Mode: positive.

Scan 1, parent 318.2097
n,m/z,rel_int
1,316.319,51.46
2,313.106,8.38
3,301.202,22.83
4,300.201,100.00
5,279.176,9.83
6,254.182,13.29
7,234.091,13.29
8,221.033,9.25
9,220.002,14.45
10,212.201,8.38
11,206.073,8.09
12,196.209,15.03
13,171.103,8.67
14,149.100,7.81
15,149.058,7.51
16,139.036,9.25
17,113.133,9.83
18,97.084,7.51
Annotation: Main product ions: 300.201 C16H30NO2S+, 212.201 C13H26NO+, 149.100 C7H17OS+, 113.133 C8H17+. Tentative composition C16H32NO3S+. It comes off at 3.3 min.

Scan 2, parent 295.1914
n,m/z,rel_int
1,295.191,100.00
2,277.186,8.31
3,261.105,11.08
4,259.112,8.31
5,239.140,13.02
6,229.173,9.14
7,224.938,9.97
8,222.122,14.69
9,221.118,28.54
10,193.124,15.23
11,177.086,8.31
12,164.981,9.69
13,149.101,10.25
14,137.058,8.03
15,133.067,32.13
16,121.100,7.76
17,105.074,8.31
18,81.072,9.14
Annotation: Tentative composition C17H27O4+. It comes off at 3.3 min.

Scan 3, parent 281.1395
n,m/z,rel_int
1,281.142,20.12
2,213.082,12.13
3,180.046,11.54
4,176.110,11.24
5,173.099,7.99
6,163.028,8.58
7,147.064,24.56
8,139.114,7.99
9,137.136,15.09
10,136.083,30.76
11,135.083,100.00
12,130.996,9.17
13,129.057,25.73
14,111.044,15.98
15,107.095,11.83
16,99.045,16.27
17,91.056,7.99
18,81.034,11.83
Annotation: The ion is C15H21O5+. A better scan would help confirm this. Much of the strong signal is not assigned to this ion. It comes off at 3.4 min.

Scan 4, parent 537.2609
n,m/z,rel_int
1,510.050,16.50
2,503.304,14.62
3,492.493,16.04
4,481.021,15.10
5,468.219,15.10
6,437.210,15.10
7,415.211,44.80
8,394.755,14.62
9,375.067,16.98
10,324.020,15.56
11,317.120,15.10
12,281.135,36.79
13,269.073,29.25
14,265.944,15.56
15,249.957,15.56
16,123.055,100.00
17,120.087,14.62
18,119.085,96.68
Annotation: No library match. Formula candidates: C30H37N2O7+, score 0.10. Low-mass fragments fit 119.085 C9H11+. It comes off at 3.4 min.

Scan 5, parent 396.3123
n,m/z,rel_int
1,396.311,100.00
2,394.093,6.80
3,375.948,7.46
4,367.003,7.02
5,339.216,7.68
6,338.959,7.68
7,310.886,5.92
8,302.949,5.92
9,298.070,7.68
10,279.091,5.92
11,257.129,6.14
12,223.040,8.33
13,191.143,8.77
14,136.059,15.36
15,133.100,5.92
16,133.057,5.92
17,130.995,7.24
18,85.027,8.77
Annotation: Tentative composition C23H42NO4+. It comes off at 3.5 min.

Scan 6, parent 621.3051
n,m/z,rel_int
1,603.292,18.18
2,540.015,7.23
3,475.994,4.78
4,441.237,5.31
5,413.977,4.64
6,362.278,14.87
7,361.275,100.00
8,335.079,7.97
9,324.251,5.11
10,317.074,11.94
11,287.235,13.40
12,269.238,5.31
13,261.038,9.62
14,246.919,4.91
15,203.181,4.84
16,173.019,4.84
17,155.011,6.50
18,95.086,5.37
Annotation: Fragments: 603.292 C29H48O11P+, 361.275 C23H37O3+, 335.079 C16H15O8+, 261.038 C6H14O9P+, 155.011 C3H8O5P+, 95.086 C7H11+. Probably LPI 20:4, C29H49O12P, as [M+H]+. (p = 0.82). It comes off at 3.8 min.

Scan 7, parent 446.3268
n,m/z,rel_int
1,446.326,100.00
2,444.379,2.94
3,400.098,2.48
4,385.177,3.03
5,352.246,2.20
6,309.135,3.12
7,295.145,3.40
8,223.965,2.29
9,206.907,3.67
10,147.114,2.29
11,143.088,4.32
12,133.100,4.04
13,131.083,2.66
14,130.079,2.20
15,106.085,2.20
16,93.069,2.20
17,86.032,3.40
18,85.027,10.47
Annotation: Tentative composition C27H44NO4+. It comes off at 3.8 min.

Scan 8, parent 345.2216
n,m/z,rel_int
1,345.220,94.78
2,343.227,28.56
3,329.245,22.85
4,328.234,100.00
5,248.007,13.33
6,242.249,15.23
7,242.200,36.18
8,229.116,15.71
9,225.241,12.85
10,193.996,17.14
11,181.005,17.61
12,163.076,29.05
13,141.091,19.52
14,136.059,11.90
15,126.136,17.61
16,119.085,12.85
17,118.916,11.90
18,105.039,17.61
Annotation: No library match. Formula: undetermined. Low-mass fragments fit 119.085 C9H11+. It comes off at 4.0 min.

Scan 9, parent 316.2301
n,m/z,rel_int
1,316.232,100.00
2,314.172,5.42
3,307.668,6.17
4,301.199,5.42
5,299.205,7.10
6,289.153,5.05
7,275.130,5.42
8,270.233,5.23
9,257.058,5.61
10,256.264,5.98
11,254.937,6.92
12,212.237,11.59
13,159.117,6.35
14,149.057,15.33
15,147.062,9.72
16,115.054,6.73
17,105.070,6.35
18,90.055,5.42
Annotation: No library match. Formula: undetermined. Neutral losses: NH3 to 299.205. Low-mass fragments fit 115.054 C9H7+, 105.070 C8H9+, 90.055 C3H8NO2+. It comes off at 4.3 min.

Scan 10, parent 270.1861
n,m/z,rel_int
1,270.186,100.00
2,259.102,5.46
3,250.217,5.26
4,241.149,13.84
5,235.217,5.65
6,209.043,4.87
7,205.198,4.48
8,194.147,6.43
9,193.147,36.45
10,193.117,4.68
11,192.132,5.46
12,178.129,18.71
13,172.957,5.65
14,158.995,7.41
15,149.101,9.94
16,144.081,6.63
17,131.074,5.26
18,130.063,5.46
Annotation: Tentative composition C18H24NO+. It comes off at 4.4 min.

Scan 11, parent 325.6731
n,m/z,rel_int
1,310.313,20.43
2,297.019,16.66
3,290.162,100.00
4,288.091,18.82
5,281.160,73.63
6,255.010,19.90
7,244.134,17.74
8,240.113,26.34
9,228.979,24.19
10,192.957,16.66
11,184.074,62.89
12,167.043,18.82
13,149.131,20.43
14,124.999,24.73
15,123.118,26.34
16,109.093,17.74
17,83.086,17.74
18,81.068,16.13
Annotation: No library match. Formula: undetermined. Low-mass fragments fit 123.118 C9H15+, 83.086 C6H11+. It comes off at 4.4 min.

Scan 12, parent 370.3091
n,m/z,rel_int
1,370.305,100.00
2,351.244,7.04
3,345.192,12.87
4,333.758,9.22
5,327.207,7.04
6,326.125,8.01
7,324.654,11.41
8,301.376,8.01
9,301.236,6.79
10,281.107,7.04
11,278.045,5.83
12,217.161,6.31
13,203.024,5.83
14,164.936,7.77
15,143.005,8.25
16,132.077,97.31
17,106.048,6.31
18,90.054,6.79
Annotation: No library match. Formula: undetermined. Low-mass fragments fit 90.054 C3H8NO2+. It comes off at 4.4 min.

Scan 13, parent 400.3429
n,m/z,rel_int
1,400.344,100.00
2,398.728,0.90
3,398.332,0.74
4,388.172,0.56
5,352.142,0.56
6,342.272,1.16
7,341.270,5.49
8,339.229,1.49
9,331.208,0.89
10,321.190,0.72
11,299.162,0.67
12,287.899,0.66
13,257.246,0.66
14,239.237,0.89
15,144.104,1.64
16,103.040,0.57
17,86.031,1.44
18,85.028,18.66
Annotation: The ion is C23H46NO4+. A better scan would help confirm this. (p = 0.97). It comes off at 4.5 min.

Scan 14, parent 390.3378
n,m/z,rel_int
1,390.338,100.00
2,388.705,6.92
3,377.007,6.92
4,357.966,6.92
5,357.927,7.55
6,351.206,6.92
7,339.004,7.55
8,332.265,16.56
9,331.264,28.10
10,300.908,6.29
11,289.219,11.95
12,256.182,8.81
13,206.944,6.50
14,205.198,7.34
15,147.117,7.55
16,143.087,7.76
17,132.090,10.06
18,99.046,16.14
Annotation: Main product ions: 331.264 C22H35O2+, 147.117 C11H15+. Tentative composition C25H44NO2+. It comes off at 4.5 min.

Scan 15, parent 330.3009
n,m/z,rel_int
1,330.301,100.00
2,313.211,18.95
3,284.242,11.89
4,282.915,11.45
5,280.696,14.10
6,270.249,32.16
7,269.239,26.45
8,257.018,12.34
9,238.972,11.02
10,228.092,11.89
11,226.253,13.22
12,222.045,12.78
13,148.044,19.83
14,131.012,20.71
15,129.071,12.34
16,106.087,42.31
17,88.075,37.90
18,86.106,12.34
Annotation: Peaks explained: 226.253 C15H32N+, 106.087 C4H12NO2+. The ion is C19H40NO3+. It comes off at 4.5 min.

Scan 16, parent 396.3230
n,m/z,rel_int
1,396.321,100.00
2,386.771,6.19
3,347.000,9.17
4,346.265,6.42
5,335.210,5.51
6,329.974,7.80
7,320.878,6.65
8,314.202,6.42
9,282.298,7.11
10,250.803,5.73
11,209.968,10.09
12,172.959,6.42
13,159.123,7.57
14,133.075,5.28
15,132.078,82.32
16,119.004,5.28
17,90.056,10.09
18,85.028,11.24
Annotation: Fragments: 133.075 C8H9N2+, 132.078 C4H10N3O2+, 90.056 C3H8NO2+, 85.028 C4H5O2+. Tentative composition C22H42N3O3+. (p = 0.59). It comes off at 4.6 min.

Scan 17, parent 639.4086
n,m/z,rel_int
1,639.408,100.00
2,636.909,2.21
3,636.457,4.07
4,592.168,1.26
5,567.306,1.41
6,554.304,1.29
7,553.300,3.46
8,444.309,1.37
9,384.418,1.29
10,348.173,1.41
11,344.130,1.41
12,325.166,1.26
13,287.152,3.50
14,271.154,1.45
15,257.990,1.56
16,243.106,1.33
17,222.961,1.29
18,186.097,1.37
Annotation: Tentative composition C33H60NaO10+. This ion alone may not settle the call. It comes off at 4.9 min.

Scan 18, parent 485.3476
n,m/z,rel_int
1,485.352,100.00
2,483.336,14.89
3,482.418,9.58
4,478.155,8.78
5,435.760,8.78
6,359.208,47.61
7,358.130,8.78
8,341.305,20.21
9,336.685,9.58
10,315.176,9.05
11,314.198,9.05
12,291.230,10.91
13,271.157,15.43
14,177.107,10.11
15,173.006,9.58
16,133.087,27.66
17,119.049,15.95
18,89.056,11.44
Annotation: Assigned ions: 359.208 C18H31O7+, 341.305 C21H41O3+, 119.049 C8H7O+. Tentative composition C27H49O7+. It comes off at 5.1 min.

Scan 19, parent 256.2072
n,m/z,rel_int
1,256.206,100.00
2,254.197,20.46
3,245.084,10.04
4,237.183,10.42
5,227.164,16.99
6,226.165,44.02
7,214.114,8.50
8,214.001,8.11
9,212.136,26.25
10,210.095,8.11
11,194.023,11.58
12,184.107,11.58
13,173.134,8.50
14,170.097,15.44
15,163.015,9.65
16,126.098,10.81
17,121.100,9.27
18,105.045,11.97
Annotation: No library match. Formula: undetermined. Low-mass fragments fit 170.097 C12H12N+. It comes off at 5.3 min.

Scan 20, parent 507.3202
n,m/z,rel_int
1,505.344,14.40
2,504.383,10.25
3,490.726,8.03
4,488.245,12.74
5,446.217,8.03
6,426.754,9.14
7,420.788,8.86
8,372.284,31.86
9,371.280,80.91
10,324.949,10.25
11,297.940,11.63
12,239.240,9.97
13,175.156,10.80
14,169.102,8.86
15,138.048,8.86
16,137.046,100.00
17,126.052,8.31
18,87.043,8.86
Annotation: Tentative composition C26H43N4O6+. A better scan would help confirm this. (p = 0.80). It comes off at 5.6 min.

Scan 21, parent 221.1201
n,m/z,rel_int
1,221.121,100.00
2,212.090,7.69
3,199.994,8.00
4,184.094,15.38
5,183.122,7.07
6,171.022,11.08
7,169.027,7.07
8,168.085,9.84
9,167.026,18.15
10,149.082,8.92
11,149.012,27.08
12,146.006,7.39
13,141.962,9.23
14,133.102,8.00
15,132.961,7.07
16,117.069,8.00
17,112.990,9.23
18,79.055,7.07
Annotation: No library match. Formula: undetermined. It comes off at 5.7 min.

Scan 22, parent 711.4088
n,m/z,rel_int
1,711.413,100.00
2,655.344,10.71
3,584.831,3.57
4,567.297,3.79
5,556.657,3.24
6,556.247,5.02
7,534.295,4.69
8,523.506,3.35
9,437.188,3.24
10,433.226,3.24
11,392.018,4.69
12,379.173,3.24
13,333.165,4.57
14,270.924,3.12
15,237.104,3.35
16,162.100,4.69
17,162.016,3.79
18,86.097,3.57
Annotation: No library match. Formula: undetermined. Neutral losses: C4H8 to 655.344. Low-mass fragments fit 86.097 C5H12N+. It comes off at 6.3 min.

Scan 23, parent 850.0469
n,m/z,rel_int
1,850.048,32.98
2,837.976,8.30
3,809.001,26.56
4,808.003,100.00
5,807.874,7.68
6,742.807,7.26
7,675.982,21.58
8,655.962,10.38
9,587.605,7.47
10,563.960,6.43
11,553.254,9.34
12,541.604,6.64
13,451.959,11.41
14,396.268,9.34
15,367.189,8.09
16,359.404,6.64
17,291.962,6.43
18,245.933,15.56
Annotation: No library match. Formula: undetermined. Neutral losses: C3H6 to 808.003. It comes off at 7.0 min.

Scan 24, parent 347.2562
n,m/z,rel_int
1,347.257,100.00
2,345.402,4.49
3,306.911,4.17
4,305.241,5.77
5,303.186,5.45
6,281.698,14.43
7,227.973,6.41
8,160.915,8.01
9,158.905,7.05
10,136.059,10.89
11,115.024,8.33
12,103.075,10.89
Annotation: Tentative composition C20H36NaO3+. This ion alone may not settle the call. It comes off at 7.7 min.

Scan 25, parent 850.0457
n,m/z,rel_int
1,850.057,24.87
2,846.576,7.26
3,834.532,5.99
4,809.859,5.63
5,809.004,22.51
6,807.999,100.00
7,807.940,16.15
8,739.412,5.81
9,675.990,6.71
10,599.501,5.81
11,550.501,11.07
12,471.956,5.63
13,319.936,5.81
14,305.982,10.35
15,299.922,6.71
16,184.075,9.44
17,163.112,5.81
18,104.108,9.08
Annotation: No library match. Formula: undetermined. Neutral losses: C3H6 to 807.999. Low-mass fragments fit 104.108 C5H14NO+. It comes off at 8.8 min.

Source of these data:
Organism: Mus musculus
Mass spectrometer: maXis
Run details: treatment: saline, no Streptococcus; material: brain
Dataset: CalTech murine model autism study 2nd set
